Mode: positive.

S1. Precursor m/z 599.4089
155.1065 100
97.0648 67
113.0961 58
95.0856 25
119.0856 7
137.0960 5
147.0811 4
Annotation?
Best ion formula, uncertain: C40H55O4+. Retention 12.4 min.
Assigned peaks: 95.0856: C7H11+; 97.0648: C6H9O+; 113.0961: C7H13O+; 119.0856: C9H11+; 137.0960: C9H13O+; 147.0811: C10H11O+; 155.1065: C9H15O2+

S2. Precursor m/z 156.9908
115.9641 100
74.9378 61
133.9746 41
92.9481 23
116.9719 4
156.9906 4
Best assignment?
Likely inorganic or metal-containing ion. Retention 12.2 min.

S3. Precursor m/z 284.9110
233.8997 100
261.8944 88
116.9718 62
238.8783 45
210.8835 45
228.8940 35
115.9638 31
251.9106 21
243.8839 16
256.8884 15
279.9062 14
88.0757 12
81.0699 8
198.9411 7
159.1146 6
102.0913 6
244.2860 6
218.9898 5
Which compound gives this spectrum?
Likely inorganic or metal-containing ion. Retention 12.7 min.

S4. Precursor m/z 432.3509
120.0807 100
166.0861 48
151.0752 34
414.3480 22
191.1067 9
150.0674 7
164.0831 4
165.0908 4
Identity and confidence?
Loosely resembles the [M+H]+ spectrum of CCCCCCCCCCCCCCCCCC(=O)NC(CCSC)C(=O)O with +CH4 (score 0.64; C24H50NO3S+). Formula candidates: C24H50NO3S+ (89% of fragment height). If right, neutral C24H49NO3S, [M+H]+. If C24H50NO3S+: peaks explained: 165.0908 C10H13O2+, 151.0752 C9H11O2+, 120.0807 C8H10N+. Retention 12.6 min.

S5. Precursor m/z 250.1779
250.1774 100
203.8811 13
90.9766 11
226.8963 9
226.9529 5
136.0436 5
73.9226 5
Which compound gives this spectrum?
Likely inorganic or metal-containing ion. This scan alone may not settle the call. Retention 12.7 min.

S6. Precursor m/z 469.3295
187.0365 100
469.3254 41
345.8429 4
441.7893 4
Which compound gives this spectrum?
Best ion formula, uncertain: C28H46NaO4+. This ion alone may not settle the call. Retention 12.0 min.
Assigned peaks: 187.0365: C9H8NaO3+; 469.3254: precursor

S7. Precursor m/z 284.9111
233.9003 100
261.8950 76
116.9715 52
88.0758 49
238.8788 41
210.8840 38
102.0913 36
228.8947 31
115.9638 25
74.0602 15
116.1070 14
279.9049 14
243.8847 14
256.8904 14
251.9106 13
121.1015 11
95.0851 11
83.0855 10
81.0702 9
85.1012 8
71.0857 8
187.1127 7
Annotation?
Likely inorganic or metal-containing ion. Retention 12.2 min.

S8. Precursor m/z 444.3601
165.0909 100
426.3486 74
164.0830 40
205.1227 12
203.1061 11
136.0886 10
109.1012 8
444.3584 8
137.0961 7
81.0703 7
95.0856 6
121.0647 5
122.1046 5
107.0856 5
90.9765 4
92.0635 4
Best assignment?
Formula candidates: C25H51NO3P+ (89% of fragment height); C27H46N3O2+ (89% of fragment height). Mass differences fit H2O to 426.3486. Low-mass fragments fit 137.0961 C9H13O+, 121.0647 C8H9O+, 109.1012 C8H13+, 95.0856 C7H11+, 81.0703 C6H9+. Retention 12.7 min.

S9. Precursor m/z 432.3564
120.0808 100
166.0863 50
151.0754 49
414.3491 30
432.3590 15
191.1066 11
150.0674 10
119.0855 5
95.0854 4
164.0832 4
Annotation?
Low-mass fragments fit 166.0863 C9H12NO2+, 151.0754 C9H11O2+, 120.0808 C8H10N+, 119.0855 C9H11+. Possible markers: 120.0808 (phenylalanine immonium). Retention 12.6 min.

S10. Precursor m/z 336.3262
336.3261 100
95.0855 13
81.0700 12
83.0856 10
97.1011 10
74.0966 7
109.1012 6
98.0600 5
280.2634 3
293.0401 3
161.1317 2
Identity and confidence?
Tentatively the lipid FA 18:2 amide of isobutylamine (C22H41NO, [M+H]+). Retention 12.7 min.
Assigned peaks: 74.0966: C4H12N+; 81.0700: C6H9+; 83.0856: C6H11+; 95.0855: C7H11+; 97.1011: C7H13+; 98.0600: C5H8NO+; 109.1012: C8H13+; 161.1317: C12H17+; 280.2634: C18H34NO+; 336.3261: precursor

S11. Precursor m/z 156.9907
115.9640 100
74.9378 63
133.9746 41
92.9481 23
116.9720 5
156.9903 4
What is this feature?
Likely inorganic or metal-containing ion. Retention 12.4 min.

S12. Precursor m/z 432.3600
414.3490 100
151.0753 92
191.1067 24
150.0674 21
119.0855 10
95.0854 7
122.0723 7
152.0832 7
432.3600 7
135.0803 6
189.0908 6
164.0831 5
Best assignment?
Formula candidates: C26H46N3O2+ (95% of fragment height). If right, neutral C26H45N3O2, [M+H]+. If C26H46N3O2+: peaks explained: 414.3490 C26H44N3O+, 191.1067 C12H15O2+, 189.0908 C12H13O2+, 151.0753 C9H11O2+, 135.0803 C9H11O+, 119.0855 C9H11+, 95.0854 C7H11+. Mass differences fit H2O to 414.3490. Retention 12.3 min.

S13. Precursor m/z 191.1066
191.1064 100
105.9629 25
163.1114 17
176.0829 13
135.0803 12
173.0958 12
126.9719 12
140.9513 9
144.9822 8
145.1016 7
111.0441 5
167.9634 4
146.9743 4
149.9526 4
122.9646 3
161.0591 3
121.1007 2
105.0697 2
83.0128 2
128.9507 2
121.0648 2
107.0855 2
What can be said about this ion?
Composition C12H15O2+; not identified further. Retention 12.6 min.

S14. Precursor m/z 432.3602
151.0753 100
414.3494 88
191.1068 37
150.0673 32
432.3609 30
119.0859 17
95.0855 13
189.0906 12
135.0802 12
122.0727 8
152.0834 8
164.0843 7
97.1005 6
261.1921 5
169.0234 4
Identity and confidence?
Formula candidates: C24H51NO3P+ (85% of fragment height). Mass differences fit H2O to 414.3494. Low-mass fragments fit 151.0753 C9H11O2+, 135.0802 C9H11O+, 119.0859 C9H11+, 95.0855 C7H11+. Retention 12.5 min.

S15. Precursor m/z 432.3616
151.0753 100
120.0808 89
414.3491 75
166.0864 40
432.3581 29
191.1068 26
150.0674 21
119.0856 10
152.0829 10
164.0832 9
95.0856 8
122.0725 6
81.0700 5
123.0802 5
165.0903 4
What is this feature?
Low-mass fragments fit 166.0864 C9H12NO2+, 120.0808 C8H10N+, 119.0856 C9H11+, 95.0856 C7H11+, 81.0700 C6H9+. Possible markers: 120.0808 (phenylalanine immonium). Retention 12.6 min.

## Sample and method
The study covers: Homo sapiens, Solanum lycopersicum
MS platform: Q Exactive
Group: mixture percent fecal 1_fecal 2_tomato_serum: 0_75_0_25
Material: mixture of extracts
Extract: 70/30 methanol/water, SPE
Method: C18-polar chromatography, positive mode, Q Exactive
Project: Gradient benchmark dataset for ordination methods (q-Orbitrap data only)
Tags: non-targeted LC-MS/MS, metabolomics, Benchmarking dataset, Gradient benchmarking dataset
